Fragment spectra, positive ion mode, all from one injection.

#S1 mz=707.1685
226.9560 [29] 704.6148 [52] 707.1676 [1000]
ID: Likely siloxane background ion. A better scan would help confirm this. (p = 0.93). Retention 10.0 min.

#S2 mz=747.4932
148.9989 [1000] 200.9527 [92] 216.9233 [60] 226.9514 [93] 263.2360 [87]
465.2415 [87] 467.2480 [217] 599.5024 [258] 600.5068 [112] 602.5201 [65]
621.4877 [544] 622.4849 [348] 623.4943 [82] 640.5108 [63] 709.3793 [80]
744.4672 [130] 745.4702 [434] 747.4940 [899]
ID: Composition C41H73NaO8P+; not identified further. Retention 10.5 min.

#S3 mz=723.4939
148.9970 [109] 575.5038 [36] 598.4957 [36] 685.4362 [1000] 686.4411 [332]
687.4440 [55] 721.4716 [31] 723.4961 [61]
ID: Composition C39H73NaO8P+; not identified further. A better scan would help confirm this. Much of the strong signal is not assigned to this ion. Retention 11.8 min.

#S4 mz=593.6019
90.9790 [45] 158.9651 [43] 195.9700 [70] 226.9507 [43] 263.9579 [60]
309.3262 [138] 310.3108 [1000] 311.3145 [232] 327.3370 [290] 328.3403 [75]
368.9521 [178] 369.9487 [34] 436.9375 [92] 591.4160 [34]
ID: Likely CCCCCCCCCCCCCCCCCC(=O)NCCNC(=O)CCCCCCCCCCCCCCCCC or a close isomer (C38H76N2O2, [M+H]+). Class: Fatty Acyls. (p = 0.74). Retention 11.9 min.
Peak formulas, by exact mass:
- 309.3262: C20H41N2+
- 310.3108: C20H40NO+
- 327.3370: C20H43N2O+
Chance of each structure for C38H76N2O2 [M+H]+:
- 74% CCCCCCCCCCCCCCCCCC(=O)NCCNC(=O)CCCCCCCCCCCCCCCCC
- 26% not listed

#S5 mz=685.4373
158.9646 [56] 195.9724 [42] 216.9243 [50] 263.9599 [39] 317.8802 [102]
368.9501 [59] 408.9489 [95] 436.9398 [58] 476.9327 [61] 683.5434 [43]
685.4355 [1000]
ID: Composition C42H63NaO4P+; not identified further. This ion alone may not settle the call. Retention 11.7 min.

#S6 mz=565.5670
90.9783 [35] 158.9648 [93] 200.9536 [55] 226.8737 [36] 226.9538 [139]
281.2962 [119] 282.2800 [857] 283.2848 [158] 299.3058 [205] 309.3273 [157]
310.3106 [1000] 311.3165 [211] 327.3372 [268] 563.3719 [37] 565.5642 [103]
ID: Likely N-[2-(hexadecanoylamino)ethyl]octadecanamide, CCCCCCCCCCCCCCCCCC(=O)NCCNC(=O)CCCCCCCCCCCCCCC or a close isomer (C36H72N2O2, [M+H]+). Class: Fatty Acyls. (p = 0.73). Retention 13.1 min.
Peak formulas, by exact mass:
- 281.2962: C18H37N2+
- 282.2800: C18H36NO+
- 299.3058: C18H39N2O+
- 309.3273: C20H41N2+
- 310.3106: C20H40NO+
- 327.3372: C20H43N2O+
- 565.5642: C36H73N2O2+ precursor
Chance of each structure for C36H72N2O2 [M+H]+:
- 73% N-[2-(hexadecanoylamino)ethyl]octadecanamide, CCCCCCCCCCCCCCCCCC(=O)NCCNC(=O)CCCCCCCCCCCCCCC
- 27% not listed

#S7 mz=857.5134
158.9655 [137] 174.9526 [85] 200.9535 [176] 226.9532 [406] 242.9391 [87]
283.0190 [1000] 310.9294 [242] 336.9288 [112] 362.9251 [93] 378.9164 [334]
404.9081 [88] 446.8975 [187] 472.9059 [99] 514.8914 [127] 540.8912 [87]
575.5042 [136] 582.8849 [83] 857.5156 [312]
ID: Composition C43H79NaO13P+; not identified further. A better scan would help confirm this. Much of the strong signal is not assigned to this ion. Retention 13.2 min.

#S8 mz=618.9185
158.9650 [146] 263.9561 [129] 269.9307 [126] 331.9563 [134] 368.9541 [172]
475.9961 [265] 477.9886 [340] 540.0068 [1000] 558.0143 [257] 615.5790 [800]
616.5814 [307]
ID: Likely inorganic or metal-containing ion. A better scan would help confirm this. (p = 0.78). Retention 12.3 min.

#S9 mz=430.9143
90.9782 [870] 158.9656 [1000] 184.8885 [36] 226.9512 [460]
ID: Likely salt cluster ion: C6H6O12Na7+. (p = 0.84). Retention 13.2 min.

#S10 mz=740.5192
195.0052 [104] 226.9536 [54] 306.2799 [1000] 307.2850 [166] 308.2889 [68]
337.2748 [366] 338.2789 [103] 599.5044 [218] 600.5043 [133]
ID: Tentatively LNAPE 18:2/N-18:2, CCCCCC=CCC=CCCCCCCCC(=O)NCCOP(=O)(O)OCC(O)COC(=O)CCCCCCCC=CCC=CCCCCC or a related isomer (C41H74NO8P, [M+H]+). Class: Glycerophospholipids. (p = 0.65). Retention 9.6 min.
Peak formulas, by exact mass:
- 195.0052: C5H8O6P+
- 306.2799: C20H36NO+
- 337.2748: C21H37O3+
- 599.5044: C39H67O4+ (loss of C2H8NO4P)
Chance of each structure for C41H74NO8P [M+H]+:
- 65% LNAPE 18:2/N-18:2, CCCCCC=CCC=CCCCCCCCC(=O)NCCOP(=O)(O)OCC(O)COC(=O)CCCCCCCC=CCC=CCCCCC
- 35% not listed

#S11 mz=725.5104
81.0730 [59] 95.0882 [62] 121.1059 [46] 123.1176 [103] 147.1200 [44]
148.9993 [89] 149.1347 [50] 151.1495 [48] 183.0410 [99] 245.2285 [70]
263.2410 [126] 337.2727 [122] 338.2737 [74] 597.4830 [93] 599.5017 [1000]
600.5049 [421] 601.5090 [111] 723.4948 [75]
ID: C41H74O8P+; most likely C41H73O8P as [M+H]+. No structure assigned. (p = 0.98). Retention 9.4 min.
Peak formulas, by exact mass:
- 123.1176: C9H15+
- 148.9993: C4H6O4P+
- 183.0410: C5H12O5P+
- 337.2727: C21H37O3+
- 599.5017: C39H67O4+ (loss of C2H7O4P)
Chance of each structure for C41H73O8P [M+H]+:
- 30% CCCCCC=CCC=CCCCCCCCC(=O)OCC(COP(=O)(O)OCC)OC(=O)CCCCCCCC=CCC=CCCCCC
- 9% CCC=CCC=CCC=CCCCCCCCCCC(=O)OC(COC(=O)CCCCCCCC=CCCCCCC)COP(=O)(O)OCC
- 61% not listed

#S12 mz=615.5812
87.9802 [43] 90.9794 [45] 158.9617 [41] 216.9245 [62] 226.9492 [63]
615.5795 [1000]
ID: Likely inorganic or metal-containing ion. (p = 0.80). Retention 11.8 min.

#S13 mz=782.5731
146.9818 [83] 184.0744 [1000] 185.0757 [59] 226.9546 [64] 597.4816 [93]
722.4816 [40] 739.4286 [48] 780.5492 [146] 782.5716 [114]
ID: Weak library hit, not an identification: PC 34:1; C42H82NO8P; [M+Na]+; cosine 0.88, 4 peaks. Retention 10.2 min.

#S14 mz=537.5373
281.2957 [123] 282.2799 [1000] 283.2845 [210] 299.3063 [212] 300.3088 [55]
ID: Tentatively N-[2-(hexadecanoylamino)ethyl]hexadecanamide, CCCCCCCCCCCCCCCC(=O)NCCNC(=O)CCCCCCCCCCCCCCC or a related isomer (C34H68N2O2, [M+H]+). Class: Fatty Acyls. (p = 0.68). Retention 12.0 min.
Peak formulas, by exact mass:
- 281.2957: C18H37N2+
- 282.2799: C18H36NO+
- 299.3063: C18H39N2O+
Chance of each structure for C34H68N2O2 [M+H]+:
- 68% N-[2-(hexadecanoylamino)ethyl]hexadecanamide, CCCCCCCCCCCCCCCC(=O)NCCNC(=O)CCCCCCCCCCCCCCC
- 32% not listed

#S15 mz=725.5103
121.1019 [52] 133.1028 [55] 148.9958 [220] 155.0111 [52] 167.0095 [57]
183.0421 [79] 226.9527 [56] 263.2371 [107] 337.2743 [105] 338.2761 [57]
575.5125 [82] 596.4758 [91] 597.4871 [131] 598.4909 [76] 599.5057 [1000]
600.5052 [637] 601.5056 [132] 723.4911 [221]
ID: Tentatively CCCCCC=CCC=CCCCCCCCC(=O)OCC(COP(=O)(O)OCC)OC(=O)CCCCCCCC=CCC=CCCCCC or a related isomer (C41H73O8P, [M+H]+). Class: Glycerophospholipids. (p = 0.52). Retention 9.9 min.
Peak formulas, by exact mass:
- 121.1019: C9H13+
- 155.0111: C3H8O5P+
- 183.0421: C5H12O5P+
- 263.2371: C18H31O+
- 337.2743: C21H37O3+
- 599.5057: C39H67O4+ (loss of C2H7O4P)
Chance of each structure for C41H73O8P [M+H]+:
- 52% CCCCCC=CCC=CCCCCCCCC(=O)OCC(COP(=O)(O)OCC)OC(=O)CCCCCCCC=CCC=CCCCCC
- 7% CCC=CCC=CCC=CCCCCCCCCCC(=O)OC(COC(=O)CCCCCCCC=CCCCCCC)COP(=O)(O)OCC
- 3% CCCCC=CCC=CCCCCCCCC(=O)OCC(COP(=O)(O)OCC)OC(=O)CCCCCCCC=CCC=CCCCCCC
- 38% not listed

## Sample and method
Instrument: maXis
Run type: blank
Method: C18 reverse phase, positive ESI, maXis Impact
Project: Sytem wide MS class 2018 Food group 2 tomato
Tags: tomato, food, GFOP
MassIVE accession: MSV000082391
